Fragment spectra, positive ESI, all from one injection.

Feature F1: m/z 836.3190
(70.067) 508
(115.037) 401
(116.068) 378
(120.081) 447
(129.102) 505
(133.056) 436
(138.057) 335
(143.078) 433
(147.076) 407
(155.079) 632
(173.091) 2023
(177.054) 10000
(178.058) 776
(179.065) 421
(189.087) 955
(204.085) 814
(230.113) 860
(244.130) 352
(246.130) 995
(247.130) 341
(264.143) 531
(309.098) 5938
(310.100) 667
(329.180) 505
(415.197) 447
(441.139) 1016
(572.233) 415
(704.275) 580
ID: By mass alone: 173.091 C7H13N2O3+, 129.102 C6H13N2O+. RT 221 s.

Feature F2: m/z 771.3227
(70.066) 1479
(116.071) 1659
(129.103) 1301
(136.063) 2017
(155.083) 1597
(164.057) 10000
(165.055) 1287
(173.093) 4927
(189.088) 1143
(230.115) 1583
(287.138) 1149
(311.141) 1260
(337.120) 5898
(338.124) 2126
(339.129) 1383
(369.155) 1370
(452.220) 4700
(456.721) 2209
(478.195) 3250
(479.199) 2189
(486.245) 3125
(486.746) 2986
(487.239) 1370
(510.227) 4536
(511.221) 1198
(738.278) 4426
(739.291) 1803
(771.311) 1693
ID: By mass alone: 129.103 C6H13N2O+, 70.066 C4H8N+. RT 226 s.

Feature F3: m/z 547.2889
(70.065) 1984 (C4H8N+)
(86.096) 719 (C5H12N+)
(116.071) 1461 (C5H10NO2+)
(120.080) 1941 (C8H10N+)
(121.085) 630
(130.065) 987 (C9H8N+)
(137.059) 1786 (C8H9O2+)
(141.101) 4041 (C7H13N2O+)
(147.112) 559 (C6H15N2O2+)
(166.088) 663
(169.097) 9336 (C8H13N2O2+)
(173.092) 1710 (C7H13N2O3+)
(175.088) 1184
(179.072) 578
(180.101) 926 (C10H14NO2+)
(181.050) 3530
(183.146) 822
(189.124) 1565 (C8H17N2O3+)
(215.140) 780 (C10H19N2O3+)
(217.099) 930
(230.112) 573 (C9H16N3O4+)
(234.123) 4102 (C12H16N3O2+)
(262.119) 1420 (C13H16N3O3+)
(286.175) 10000 (C13H24N3O4+)
(287.177) 1832
(300.133) 742 (C16H18N3O3+)
(344.178) 625
(547.296) 592
ID: C26H39N6O7+; most likely C26H38N6O7 as [M+H]+. No structure assigned. (p = 0.89). RT 228 s.
Ranked candidates for C26H38N6O7 [M+H]+: CC(NC(=O)C1CCCN1C(=O)C(Cc1ccccc1)NC(=O)C(N)CC(N)=O)C(=O)NC(C(=O)O)C(C)C (in silico) 17%; something else 83%

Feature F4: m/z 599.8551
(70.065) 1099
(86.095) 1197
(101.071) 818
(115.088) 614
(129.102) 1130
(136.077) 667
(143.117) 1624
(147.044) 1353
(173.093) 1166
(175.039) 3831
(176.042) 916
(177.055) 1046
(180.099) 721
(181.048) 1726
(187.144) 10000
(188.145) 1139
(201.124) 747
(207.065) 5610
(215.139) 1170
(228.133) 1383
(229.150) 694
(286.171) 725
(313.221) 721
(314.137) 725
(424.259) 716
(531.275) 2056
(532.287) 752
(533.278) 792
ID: By mass alone: 101.071 C4H9N2O+, 70.065 C4H8N+. RT 237 s.

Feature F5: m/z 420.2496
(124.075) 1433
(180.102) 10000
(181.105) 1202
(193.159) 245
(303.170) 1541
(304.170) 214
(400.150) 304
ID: Candidate ion formulas, none certain: C22H34N3O5+ (84% of fragment height). RT 247 s.

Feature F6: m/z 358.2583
(81.071) 1421
(95.085) 3557 (C7H11+)
(105.070) 2537 (C8H9+)
(107.085) 1915 (C8H11+)
(119.085) 1829 (C9H11+)
(131.086) 1694 (C10H11+)
(133.101) 2991 (C10H13+)
(134.106) 1119
(137.133) 2008 (C10H17+)
(145.101) 2903 (C11H13+)
(146.104) 1793
(147.117) 1851 (C11H15+)
(148.120) 1698
(155.142) 1564 (C10H19O+)
(157.101) 1731 (C12H13+)
(159.117) 2544 (C12H15+)
(160.120) 1754
(161.132) 1610 (C12H17+)
(171.116) 1544 (C13H15+)
(173.132) 1322 (C13H17+)
(185.133) 1931 (C14H17+)
(199.148) 1530
(213.163) 2135 (C16H21+)
(214.167) 2808
(242.197) 1351
(355.264) 2471
(356.267) 10000
(358.258) 2295 (precursor)
ID: Ion formula C19H36NO5+; adduct and structure open. A better scan would help confirm this. (p = 0.95). RT 299 s.

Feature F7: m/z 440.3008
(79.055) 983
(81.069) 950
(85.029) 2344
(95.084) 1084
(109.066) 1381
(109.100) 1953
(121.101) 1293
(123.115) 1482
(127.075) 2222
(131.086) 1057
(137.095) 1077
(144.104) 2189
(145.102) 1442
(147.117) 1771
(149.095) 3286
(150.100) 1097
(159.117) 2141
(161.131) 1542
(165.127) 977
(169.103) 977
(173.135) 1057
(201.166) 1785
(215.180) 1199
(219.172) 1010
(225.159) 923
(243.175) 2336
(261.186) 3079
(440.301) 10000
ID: Best ion formula, uncertain: C24H42NO6+. RT 312 s.

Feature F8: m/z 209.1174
(65.039) 552 (C5H5+)
(71.086) 227
(76.928) 285
(79.053) 421
(83.048) 224
(84.959) 343
(91.051) 247
(93.033) 2280 (C6H5O+)
(94.041) 256
(95.049) 343
(107.049) 1069 (C7H7O+)
(109.065) 352
(111.044) 476 (C6H7O2+)
(113.022) 250
(121.028) 2893 (C7H5O2+)
(122.032) 366
(127.036) 287
(135.043) 10000 (C8H7O2+)
(136.046) 869
(139.039) 3323 (C7H7O3+)
(140.047) 238
(149.064) 290
(152.047) 630
(153.054) 3633 (C8H9O3+)
(168.095) 256
(209.115) 1348 (precursor)
ID: C12H17O3+; most likely C12H16O3 as [M+H]+. No structure assigned. (p = 0.85). RT 351 s.

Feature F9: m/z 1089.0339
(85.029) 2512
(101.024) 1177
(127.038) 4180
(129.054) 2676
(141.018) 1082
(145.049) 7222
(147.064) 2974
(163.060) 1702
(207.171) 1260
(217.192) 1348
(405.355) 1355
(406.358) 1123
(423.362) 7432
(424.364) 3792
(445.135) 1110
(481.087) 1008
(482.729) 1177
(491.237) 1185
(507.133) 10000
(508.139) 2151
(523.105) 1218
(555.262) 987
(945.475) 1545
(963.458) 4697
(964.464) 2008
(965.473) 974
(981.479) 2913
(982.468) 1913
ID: By mass alone: 141.018 C6H5O4+, 101.024 C4H5O3+, 85.029 C4H5O2+. RT 357 s.

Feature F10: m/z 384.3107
(83.086) 645 (C6H11+)
(85.029) 10000 (C4H5O2+)
(86.032) 435
(95.086) 800 (C7H11+)
(105.069) 458 (C8H9+)
(109.101) 965 (C8H13+)
(111.116) 438 (C8H15+)
(121.098) 580
(144.101) 1663 (C7H14NO2+)
(145.100) 622 (C11H13+)
(147.118) 734
(151.148) 721 (C11H19+)
(159.116) 715 (C12H15+)
(185.133) 468 (C14H17+)
(189.163) 474 (C14H21+)
(199.148) 731 (C15H19+)
(201.164) 547 (C15H21+)
(207.210) 833 (C15H27+)
(213.163) 632
(227.176) 547
(239.179) 425
(253.191) 573
(327.254) 4189
(349.289) 770
(365.319) 1505
(366.323) 685
(367.300) 639
(384.312) 458 (precursor)
ID: Probably CAR 15:1, C22H42NO4, as [M]+. (p = 0.89). RT 387 s.

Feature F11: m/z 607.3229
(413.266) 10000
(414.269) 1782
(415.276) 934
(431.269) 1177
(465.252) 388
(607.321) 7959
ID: Best ion formula, uncertain: C34H48NaO8+. (p = 0.73). RT 413 s.

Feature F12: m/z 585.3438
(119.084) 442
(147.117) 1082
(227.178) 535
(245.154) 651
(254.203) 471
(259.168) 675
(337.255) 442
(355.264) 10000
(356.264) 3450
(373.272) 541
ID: Best ion formula, uncertain: C34H49O8+. This ion alone may not settle the call. RT 415 s.

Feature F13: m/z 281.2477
(67.056) 1323
(69.070) 2201 (C5H9+)
(79.054) 1344 (C6H7+)
(81.070) 6050 (C6H9+)
(83.085) 4575 (C6H11+)
(85.064) 1498 (C5H9O+)
(91.055) 2124
(93.069) 4331 (C7H9+)
(95.085) 10000 (C7H11+)
(96.087) 1643
(97.100) 5132 (C7H13+)
(105.069) 2430 (C8H9+)
(107.085) 2291 (C8H11+)
(109.100) 5396 (C8H13+)
(111.080) 1302 (C7H11O+)
(119.085) 4395 (C9H11+)
(121.100) 3921
(123.118) 2235
(133.101) 5845 (C10H13+)
(135.116) 1804 (C10H15+)
(137.096) 2068 (C9H13O+)
(147.116) 4080 (C11H15+)
(149.133) 2201 (C11H17+)
(151.146) 1400
(161.130) 5190
(175.147) 1978
(189.164) 1351
(245.228) 2827
ID: Tentatively the lipid FA 18:1;O (C18H34O3, [M+H-H2O]+). (p = 0.55). RT 426 s.

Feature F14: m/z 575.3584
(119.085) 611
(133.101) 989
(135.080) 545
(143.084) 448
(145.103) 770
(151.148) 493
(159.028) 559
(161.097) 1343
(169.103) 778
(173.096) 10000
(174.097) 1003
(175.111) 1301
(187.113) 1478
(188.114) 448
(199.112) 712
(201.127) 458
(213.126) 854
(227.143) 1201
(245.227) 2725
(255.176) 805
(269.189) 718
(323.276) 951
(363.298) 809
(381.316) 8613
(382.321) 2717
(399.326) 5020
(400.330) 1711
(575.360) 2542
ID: Neutral losses: C6H8O6 to 399.326. By mass alone: 133.101 C10H13+, 119.085 C9H11+. RT 437 s.

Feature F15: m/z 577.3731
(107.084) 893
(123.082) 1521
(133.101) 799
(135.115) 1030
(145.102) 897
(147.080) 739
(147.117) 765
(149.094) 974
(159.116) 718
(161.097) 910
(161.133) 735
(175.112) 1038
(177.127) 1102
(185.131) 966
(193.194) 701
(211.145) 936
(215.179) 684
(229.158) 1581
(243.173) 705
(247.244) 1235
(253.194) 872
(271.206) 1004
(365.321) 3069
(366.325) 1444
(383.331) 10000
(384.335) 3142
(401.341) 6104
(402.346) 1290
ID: Neutral losses: C6H8O6 to 401.341. By mass alone: 159.116 C12H15+, 147.117 C11H15+, 145.102 C11H13+, 133.101 C10H13+. RT 445 s.

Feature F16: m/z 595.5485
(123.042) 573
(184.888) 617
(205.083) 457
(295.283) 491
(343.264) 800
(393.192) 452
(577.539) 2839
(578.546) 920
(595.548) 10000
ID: Neutral losses: H2O to 577.539. Candidate ion formulas, none certain: C38H75O2S+ (37% of fragment height). RT 526 s.

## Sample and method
Source: Acinonyx jubatus
MS platform: maXis
Treatment: diet change to new meat diet
Method: C18 positive ESI maXis
Health: unhealthy
Material: feces
Time: Pre-transition
Title: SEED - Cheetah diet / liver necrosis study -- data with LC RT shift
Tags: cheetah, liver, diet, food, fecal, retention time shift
